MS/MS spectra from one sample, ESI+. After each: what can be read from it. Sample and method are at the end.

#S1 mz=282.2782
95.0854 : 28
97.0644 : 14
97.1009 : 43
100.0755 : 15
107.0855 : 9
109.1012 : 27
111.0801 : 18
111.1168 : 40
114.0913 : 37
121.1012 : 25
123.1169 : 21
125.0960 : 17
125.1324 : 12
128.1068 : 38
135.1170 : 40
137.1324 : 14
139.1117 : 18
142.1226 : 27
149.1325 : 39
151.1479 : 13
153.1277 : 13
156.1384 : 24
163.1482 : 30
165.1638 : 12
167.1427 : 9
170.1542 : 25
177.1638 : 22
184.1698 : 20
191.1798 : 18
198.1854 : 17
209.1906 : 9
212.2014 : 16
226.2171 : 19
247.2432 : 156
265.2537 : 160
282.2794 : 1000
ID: A weak lead: FA 18:1 amide, C18H35NO, [M+H]+. Confidence 0.52. Eluted at 23.5 min.
Fragment ions: 282.2794 C18H36NO+ (precursor); 265.2537 C18H33O+ (loss of NH3); 247.2432 C18H31+ (loss of H2O + NH3); 226.2171 C14H28NO+ (loss of C4H8); 212.2014 C13H26NO+ (loss of C5H10); 209.1906 C14H25O+ (loss of C4H11N); 198.1854 C12H24NO+ (loss of C6H12); 184.1698 C11H22NO+ (loss of C7H14); 170.1542 C10H20NO+ (loss of C8H16); 167.1427 C11H19O+ (loss of C7H17N); 165.1638 C12H21+ (loss of C6H15NO); 156.1384 C9H18NO+ (loss of C9H18); 153.1277 C10H17O+ (loss of C8H19N); 151.1479 C11H19+ (loss of C7H17NO); 149.1325 C11H17+ (loss of C7H19NO); 142.1226 C8H16NO+ (loss of C10H20); 139.1117 C9H15O+ (loss of C9H21N); 137.1324 C10H17+ (loss of C8H19NO); 135.1170 C10H15+ (loss of C8H21NO); 128.1068 C7H14NO+ (loss of C11H22); 125.1324 C9H17+ (loss of C9H19NO); 125.0960 C8H13O+ (loss of C10H23N); 123.1169 C9H15+ (loss of C9H21NO); 121.1012 C9H13+ (loss of C9H23NO); 114.0913 C6H12NO+ (loss of C12H24); 111.1168 C8H15+ (loss of C10H21NO); 111.0801 C7H11O+ (loss of C11H25N); 109.1012 C8H13+ (loss of C10H23NO); 107.0855 C8H11+ (loss of C10H25NO); 100.0755 C5H10NO+ (loss of C13H26); 97.1009 C7H13+ (loss of C11H23NO); 97.0644 C6H9O+ (loss of C12H27N); 95.0854 C7H11+ (loss of C11H25NO)

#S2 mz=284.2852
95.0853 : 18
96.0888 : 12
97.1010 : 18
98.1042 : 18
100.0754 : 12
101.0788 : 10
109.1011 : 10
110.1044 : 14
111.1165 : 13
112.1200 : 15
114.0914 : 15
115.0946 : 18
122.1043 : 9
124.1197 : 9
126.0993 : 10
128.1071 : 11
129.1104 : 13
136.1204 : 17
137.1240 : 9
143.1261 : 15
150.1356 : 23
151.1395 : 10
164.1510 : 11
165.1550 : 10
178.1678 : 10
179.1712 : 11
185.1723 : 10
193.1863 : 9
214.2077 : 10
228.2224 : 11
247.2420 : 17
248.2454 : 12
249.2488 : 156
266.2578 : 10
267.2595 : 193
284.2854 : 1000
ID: Precursor loses NH3 to 267.2595, H2O + NH3 to 249.2488. Eluted at 24.2 min.

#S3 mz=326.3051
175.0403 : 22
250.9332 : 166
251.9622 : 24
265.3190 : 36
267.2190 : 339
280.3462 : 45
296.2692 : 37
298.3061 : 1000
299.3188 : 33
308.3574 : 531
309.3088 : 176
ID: Ion formula probably C20H40NO2+. Eluted at 24.1 min.

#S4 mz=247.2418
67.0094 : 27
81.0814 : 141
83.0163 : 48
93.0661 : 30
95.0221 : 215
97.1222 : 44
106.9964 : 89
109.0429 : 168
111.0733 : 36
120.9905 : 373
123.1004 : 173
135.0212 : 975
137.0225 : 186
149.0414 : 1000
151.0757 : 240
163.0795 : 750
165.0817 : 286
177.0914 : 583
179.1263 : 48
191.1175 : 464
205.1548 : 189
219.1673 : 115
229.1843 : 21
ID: Composition C18H31+; not identified further. A better scan would help confirm this. Much of the strong signal is not assigned to this ion. Eluted at 24.2 min.

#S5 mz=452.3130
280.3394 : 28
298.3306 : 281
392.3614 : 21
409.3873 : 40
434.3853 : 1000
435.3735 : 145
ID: Composition C22H47NO6P+; not identified further. A better scan would help confirm this. Much of the strong signal is not assigned to this ion. Eluted at 24.2 min.

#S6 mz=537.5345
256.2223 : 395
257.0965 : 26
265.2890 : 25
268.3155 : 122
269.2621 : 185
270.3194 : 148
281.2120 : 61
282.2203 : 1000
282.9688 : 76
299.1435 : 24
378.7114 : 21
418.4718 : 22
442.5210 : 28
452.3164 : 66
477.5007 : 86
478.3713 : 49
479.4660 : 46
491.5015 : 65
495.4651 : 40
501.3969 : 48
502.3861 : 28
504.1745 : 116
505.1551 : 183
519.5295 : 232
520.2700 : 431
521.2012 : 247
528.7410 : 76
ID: Ion formula probably C34H69N2O2+. A better scan would help confirm this. Much of the strong signal is not assigned to this ion. Eluted at 24.0 min.

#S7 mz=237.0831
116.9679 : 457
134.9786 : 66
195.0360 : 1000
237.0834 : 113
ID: Likely calcium adduct ion: CaC8H21O3S+. Confidence 0.93. Eluted at 23.5 min.

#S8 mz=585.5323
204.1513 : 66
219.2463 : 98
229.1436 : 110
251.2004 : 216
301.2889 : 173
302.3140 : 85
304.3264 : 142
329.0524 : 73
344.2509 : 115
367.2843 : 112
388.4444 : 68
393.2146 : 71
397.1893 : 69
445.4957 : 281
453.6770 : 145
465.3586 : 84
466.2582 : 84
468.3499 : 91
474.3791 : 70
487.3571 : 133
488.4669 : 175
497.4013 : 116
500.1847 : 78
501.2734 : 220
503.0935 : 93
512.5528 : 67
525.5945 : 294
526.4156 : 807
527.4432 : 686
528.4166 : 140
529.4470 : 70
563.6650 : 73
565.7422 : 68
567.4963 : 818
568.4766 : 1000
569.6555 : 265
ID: Composition C36H70N2NaO2+; not identified further. Another ion of the same compound would help confirm this. Much of the strong signal is not assigned to this ion. Eluted at 24.2 min.

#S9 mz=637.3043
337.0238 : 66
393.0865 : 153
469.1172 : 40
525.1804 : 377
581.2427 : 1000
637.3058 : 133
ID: Precursor loses C4H8 to 581.2427. Ranked ion formulas (unconfirmed): C27H50NaO15+ (100% of fragment height). Top candidate: [M+Na]+ of C27H50O15. Assuming C27H50NaO15+: peaks explained: 581.2427 C23H42NaO15+, 525.1804 C19H34NaO15+, 393.0865 C11H21O15+, 337.0238 C7H13O15+. Eluted at 23.6 min.

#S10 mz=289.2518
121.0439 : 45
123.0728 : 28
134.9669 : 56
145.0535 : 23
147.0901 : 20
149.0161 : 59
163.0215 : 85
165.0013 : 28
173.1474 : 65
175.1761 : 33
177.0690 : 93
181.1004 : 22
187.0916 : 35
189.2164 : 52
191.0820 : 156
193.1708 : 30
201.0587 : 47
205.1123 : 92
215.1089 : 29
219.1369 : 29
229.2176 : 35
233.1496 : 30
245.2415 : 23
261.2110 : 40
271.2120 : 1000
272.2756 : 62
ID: Composition C20H33O+; not identified further. A better scan would help confirm this. Much of the strong signal is not assigned to this ion. Eluted at 24.0 min.

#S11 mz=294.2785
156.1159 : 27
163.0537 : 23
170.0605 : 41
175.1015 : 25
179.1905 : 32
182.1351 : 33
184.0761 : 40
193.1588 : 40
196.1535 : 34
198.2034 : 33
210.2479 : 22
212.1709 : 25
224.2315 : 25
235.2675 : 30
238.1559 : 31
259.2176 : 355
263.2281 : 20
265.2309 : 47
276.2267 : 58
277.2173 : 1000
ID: Ion formula probably C19H36NO+. A better scan would help confirm this. Much of the strong signal is not assigned to this ion. Eluted at 23.8 min.

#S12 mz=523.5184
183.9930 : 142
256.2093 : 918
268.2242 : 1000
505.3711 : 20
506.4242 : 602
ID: Ion formula probably C33H67N2O2+. A better scan would help confirm this. Much of the strong signal is not assigned to this ion. Eluted at 23.7 min.

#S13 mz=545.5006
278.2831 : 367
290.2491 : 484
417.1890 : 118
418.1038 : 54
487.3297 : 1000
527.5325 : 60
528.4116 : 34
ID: Ion formula probably C33H66N2NaO2+. Another ion of the same compound would help confirm this. Much of the strong signal is not assigned to this ion. Eluted at 23.8 min.

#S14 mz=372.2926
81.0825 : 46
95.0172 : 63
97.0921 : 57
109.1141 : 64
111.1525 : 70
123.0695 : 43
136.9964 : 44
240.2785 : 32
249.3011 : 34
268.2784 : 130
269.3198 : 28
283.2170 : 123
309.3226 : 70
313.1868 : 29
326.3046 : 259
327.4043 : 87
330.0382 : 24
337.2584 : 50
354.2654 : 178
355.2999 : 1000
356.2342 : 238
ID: Composition C21H42NO2S+; not identified further. A better scan would help confirm this. Eluted at 24.1 min.

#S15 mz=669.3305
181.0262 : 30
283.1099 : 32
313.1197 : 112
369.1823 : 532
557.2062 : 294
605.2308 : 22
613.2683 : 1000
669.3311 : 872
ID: Precursor loses C4H8 to 613.2683. Ranked ion formulas (unconfirmed): C34H55O9P2+ (81% of fragment height); C39H51NaO6P+ (81% of fragment height). Eluted at 23.9 min.

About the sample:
Organism: Homo sapiens
Instrument: LTQ Orbitrap Velos
Preparation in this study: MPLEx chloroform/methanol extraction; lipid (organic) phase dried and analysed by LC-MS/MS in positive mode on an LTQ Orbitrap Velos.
Method: lipidomics, positive mode
Time: 24 hours
Treatment: icMERS-CoV infection
Material: Calu-3 2B4 cells
Dataset: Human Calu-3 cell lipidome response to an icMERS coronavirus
